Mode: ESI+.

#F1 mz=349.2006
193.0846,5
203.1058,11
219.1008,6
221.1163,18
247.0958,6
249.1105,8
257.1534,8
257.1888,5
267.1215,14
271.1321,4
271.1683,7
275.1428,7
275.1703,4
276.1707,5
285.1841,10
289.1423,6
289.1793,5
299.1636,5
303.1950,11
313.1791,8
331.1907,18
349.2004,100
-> Ion C20H29O5+, likely [M+H]+ of C20H28O5; structure open. Estimated probability 0.88. Eluted at 463 s.
Fragment ions: 349.2004: C20H29O5+ (precursor); 313.1791: C20H25O3+ loss of 2 H2O; 303.1950: C19H27O3+ loss of CH2O2; 299.1636: C19H23O3+ loss of CH6O2; 289.1793: C18H25O3+ loss of C2H4O2; 289.1423: C17H21O4+ loss of C3H8O; 285.1841: C19H25O2+ loss of CH2O2 + H2O; 276.1707: C17H24O3+•; 271.1683: C18H23O2+ loss of C2H6O3; 271.1321: C17H19O3+ loss of C3H10O2; 267.1215: C14H19O5+ loss of C6H10; 257.1888: C18H25O+ loss of C2H4O4; 257.1534: C17H21O2+ loss of C3H8O3; 249.1105: C14H17O4+ loss of C6H12O; 247.0958: C14H15O4+ loss of C6H14O; 221.1163: C13H17O3+ loss of C7H12O2; 219.1008: C13H15O3+ loss of C7H14O2; 203.1058: C13H15O2+ loss of C7H14O3; 193.0846: C11H13O3+ loss of C9H16O2

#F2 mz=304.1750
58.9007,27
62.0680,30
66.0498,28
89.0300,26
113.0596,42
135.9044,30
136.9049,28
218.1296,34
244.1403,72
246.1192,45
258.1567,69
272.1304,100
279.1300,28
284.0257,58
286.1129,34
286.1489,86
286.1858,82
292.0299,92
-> Best ion formula, uncertain: C14H26NO6+. This scan alone may not settle the call. Eluted at 456 s.

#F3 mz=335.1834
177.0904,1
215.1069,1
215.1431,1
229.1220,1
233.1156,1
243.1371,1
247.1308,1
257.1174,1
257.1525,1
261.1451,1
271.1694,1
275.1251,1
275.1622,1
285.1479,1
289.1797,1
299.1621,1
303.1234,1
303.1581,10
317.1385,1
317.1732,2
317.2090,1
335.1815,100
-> Precursor loses C2H4O2 to 275.1622. No confident formula. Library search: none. Eluted at 440 s.

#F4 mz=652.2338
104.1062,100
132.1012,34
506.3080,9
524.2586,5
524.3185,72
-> Low-mass fragments fit 132.1012 C6H14NO2+, 104.1062 C5H14NO+. No confident formula. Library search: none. Eluted at 447 s.

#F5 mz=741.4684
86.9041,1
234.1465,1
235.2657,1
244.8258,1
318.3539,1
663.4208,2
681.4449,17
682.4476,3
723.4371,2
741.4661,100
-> Best ion formula, uncertain: C45H66NaO7+. This scan alone may not settle the call. Estimated probability 0.77. Eluted at 469 s.
Fragment ions: 741.4661: C45H66NaO7+ (precursor); 681.4449: C43H62NaO5+ loss of C2H4O2; 663.4208: C39H60NaO7+ loss of C6H6

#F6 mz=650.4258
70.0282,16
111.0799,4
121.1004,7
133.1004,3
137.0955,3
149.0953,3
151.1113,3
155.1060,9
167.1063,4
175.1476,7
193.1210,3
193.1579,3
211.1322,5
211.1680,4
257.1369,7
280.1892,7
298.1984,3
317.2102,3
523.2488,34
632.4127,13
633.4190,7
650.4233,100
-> Best ion formula, uncertain: C36H60NO9+. Estimated probability 0.61. Eluted at 440 s.
Fragment ions: 650.4233: C36H60NO9+ (precursor); 633.4190: C36H59NO8+•; 632.4127: C36H58NO8+ loss of H2O; 317.2102: C20H29O3+; 280.1892: C16H26NO3+; 257.1369: C13H21O5+; 211.1680: C13H23O2+; 211.1322: C12H19O3+; 193.1579: C13H21O+; 193.1210: C12H17O2+; 175.1476: C13H19+; 167.1063: C10H15O2+; 155.1060: C9H15O2+; 151.1113: C10H15O+; 149.0953: C10H13O+; 137.0955: C9H13O+; 133.1004: C10H13+; 121.1004: C9H13+; 111.0799: C7H11O+; 70.0282: C3H4NO+

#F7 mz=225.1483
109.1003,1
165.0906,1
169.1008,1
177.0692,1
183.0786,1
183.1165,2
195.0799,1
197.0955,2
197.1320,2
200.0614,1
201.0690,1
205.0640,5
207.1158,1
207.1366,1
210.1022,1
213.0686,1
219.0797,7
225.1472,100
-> Composition C13H21O3+; not identified further. This scan alone may not settle the call. Eluted at 445 s.

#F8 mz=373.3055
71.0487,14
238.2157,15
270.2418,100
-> Formula candidates: C20H41N2O4+ (score 0.82, explains 83%). The first would be C20H40N2O4 as [M+H]+. If C20H41N2O4+: fragment formulas: 270.2418 C16H32NO2+, 238.2157 C15H28NO+, 71.0487 C4H7O+. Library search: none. Eluted at 468 s.

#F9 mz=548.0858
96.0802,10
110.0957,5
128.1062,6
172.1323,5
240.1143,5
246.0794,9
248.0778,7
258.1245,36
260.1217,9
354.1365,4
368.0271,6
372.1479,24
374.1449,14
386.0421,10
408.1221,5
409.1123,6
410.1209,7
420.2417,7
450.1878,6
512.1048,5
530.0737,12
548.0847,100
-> Precursor loses H2O to 530.0737. Low-mass fragments fit 172.1323 C9H18NO2+, 128.1062 C7H14NO+, 110.0957 C7H12N+, 96.0802 C6H10N+. No confident formula. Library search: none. Eluted at 450 s.

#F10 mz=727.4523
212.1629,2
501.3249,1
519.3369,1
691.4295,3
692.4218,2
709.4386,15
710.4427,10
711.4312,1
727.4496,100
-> Ion C41H63N2O9+, likely [M+H]+ of C41H62N2O9; structure open. Estimated probability 0.76. Eluted at 464 s.
Fragment ions: 727.4496: C41H63N2O9+ (precursor); 709.4386: C41H61N2O8+ loss of H2O; 691.4295: C41H59N2O7+ loss of 2 H2O; 212.1629: C12H22NO2+

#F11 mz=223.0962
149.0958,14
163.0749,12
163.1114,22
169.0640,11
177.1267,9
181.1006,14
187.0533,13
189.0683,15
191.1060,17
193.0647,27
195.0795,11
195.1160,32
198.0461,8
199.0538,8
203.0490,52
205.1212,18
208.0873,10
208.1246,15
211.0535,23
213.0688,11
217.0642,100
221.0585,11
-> Composition C12H15O4+; not identified further. This scan alone may not settle the call. Eluted at 466 s.

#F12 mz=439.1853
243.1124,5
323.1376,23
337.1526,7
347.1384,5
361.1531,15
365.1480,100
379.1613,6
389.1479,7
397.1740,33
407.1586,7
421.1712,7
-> Ion C24H27N2O6+, likely [M+H]+ of C24H26N2O6; structure open. Estimated probability 0.88. Eluted at 443 s.
Fragment ions: 407.1586: C23H23N2O5+ loss of CH4O; 397.1740: C22H25N2O5+ loss of C2H2O; 389.1479: C23H21N2O4+ loss of CH6O2; 365.1480: C21H21N2O4+ loss of C3H6O2; 361.1531: C22H21N2O3+ loss of C2H6O3; 347.1384: C21H19N2O3+ loss of C3H8O3; 337.1526: C20H21N2O3+ loss of C4H6O3; 323.1376: C19H19N2O3+ loss of C5H8O3; 243.1124: C14H15N2O2+ loss of C10H12O4

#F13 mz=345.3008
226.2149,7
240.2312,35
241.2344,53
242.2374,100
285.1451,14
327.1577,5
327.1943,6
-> Best ion formula, uncertain: C19H39N2O3+. What was isolated is the M+2 isotope of that ion. Eluted at 449 s.

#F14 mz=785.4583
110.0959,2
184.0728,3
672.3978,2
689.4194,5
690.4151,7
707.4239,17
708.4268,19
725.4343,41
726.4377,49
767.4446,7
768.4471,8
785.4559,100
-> Precursor loses H2O to 767.4446, C2H4O2 to 725.4343. No confident formula. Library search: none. Eluted at 461 s.

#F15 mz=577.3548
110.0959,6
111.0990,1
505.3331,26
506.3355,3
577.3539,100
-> Ion C27H54NaO11+, likely [M+Na]+ of C27H54O11; structure open. Estimated probability 0.76. Eluted at 468 s.
Possible structures for C27H54O11 [M+Na]+ (probability): CCCCCCCCOCCOCCOCCOCCOCCOCCOCCOCCOCCC(=O)O 49%; something else 51%

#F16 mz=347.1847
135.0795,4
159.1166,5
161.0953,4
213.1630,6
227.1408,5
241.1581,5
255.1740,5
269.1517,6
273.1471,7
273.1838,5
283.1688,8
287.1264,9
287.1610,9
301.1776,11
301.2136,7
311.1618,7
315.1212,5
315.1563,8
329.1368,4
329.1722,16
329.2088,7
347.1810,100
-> Precursor loses H2O to 329.1722, CH4O to 315.1563, CH2O2 to 301.1776, CH2O2 + H2O to 283.1688. Low-mass fragments fit 159.1166 C12H15+, 135.0795 C9H11O+. No confident formula. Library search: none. Eluted at 454 s.

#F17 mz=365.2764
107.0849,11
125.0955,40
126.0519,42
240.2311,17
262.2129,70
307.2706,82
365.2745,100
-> [M+Na]+ of C19H38N2O3; probably Lauramidopropyl betaine, CCCCCCCCCCCC(=O)NCCC[N+](C)(C)CC(=O)[O-] or a near isomer. Estimated probability 0.77. Eluted at 449 s.
Fragment ions: 365.2745: C19H38N2NaO3+ (precursor); 307.2706: C17H36N2NaO+ loss of C2H2O2; 262.2129: C15H29NNaO+ loss of C4H9NO2; 240.2311: C15H30NO+ loss of C4H8NNaO2; 126.0519: C4H9NNaO2+; 125.0955: C8H13O+; 107.0849: C8H11+
Possible structures for C19H38N2O3 [M+Na]+ (probability): Lauramidopropyl betaine, CCCCCCCCCCCC(=O)NCCC[N+](C)(C)CC(=O)[O-] 77%; something else 23%

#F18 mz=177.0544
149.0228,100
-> [M+H-H2O]+ of C10H10O4; best candidate, uncertain: Monoethyl phthalate, CCOC(=O)c1ccccc1C(=O)O. Estimated probability 0.63. Eluted at 465 s.
Fragment ions: 149.0228: C8H5O3+ loss of C2H4
Possible structures for C10H10O4 [M+H-H2O]+ (probability): Monoethyl phthalate, CCOC(=O)c1ccccc1C(=O)O 63%; something else 37%

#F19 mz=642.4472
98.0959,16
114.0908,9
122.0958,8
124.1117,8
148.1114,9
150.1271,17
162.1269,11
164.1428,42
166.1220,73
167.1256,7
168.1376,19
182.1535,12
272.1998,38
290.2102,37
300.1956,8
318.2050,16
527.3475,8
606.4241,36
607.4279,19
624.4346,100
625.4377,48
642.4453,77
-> Ion C37H60N3O6+, likely [M+H]+ of C37H59N3O6; structure open. Estimated probability 0.70. Eluted at 453 s.
Fragment ions: 642.4453: C37H60N3O6+ (precursor); 624.4346: C37H58N3O5+ loss of H2O; 606.4241: C37H56N3O4+ loss of 2 H2O; 318.2050: C19H28NO3+; 300.1956: C19H26NO2+; 290.2102: C18H28NO2+; 272.1998: C18H26NO+; 182.1535: C11H20NO+; 168.1376: C10H18NO+; 166.1220: C10H16NO+; 164.1428: C11H18N+; 162.1269: C11H16N+; 150.1271: C10H16N+; 148.1114: C10H14N+; 124.1117: C8H14N+; 122.0958: C8H12N+; 114.0908: C6H12NO+; 98.0959: C6H12N+

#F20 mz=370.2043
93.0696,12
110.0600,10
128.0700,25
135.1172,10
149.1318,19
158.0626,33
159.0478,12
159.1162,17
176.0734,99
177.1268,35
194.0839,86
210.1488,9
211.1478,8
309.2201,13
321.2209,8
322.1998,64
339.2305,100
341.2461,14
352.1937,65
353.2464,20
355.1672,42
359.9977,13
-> Best ion formula, uncertain: C19H32NO4S+. Estimated probability 0.64. Eluted at 476 s.
Fragment ions: 352.1937: C19H30NO3S+ loss of H2O; 322.1998: C18H28NO4+ loss of CH4S; 211.1478: C16H19+ loss of C3H13NO4S; 210.1488: C12H20NO2+ loss of C7H12O2S; 194.0839: C7H16NO3S+ loss of C12H16O; 177.1268: C12H17O+ loss of C7H15NO3S; 176.0734: C7H14NO2S+ loss of C12H18O2; 159.1162: C12H15+; 158.0626: C7H12NOS+; 149.1318: C11H17+; 135.1172: C10H15+; 128.0700: C6H10NO2+; 110.0600: C6H8NO+; 93.0696: C7H9+

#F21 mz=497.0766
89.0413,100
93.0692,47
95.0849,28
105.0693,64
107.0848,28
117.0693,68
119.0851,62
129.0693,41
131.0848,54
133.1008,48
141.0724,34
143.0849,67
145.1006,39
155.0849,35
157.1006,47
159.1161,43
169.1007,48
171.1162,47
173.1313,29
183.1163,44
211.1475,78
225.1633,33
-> Low-mass fragments fit 173.1313 C13H17+, 171.1162 C13H15+, 169.1007 C13H13+, 159.1161 C12H15+, 157.1006 C12H13+, 155.0849 C12H11+, 145.1006 C11H13+, 143.0849 C11H11+, 133.1008 C10H13+, 131.0848 C10H11+, 129.0693 C10H9+, 119.0851 C9H11+, 117.0693 C9H9+, 107.0848 C8H11+, 105.0693 C8H9+, 95.0849 C7H11+, 93.0692 C7H9+. No confident formula. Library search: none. Eluted at 451 s.

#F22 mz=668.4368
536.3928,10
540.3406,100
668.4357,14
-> Best ion formula, uncertain: C36H62NO10+. The call may need more than this one scan. Estimated probability 0.54. Eluted at 470 s.
Fragment ions: 668.4357: C36H62NO10+ (precursor); 540.3406: C33H48O6+•; 536.3928: C31H54NO6+ loss of C5H8O4

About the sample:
Source given for the study: environmental samples
MS platform: LTQ Orbitrap Elite
Sample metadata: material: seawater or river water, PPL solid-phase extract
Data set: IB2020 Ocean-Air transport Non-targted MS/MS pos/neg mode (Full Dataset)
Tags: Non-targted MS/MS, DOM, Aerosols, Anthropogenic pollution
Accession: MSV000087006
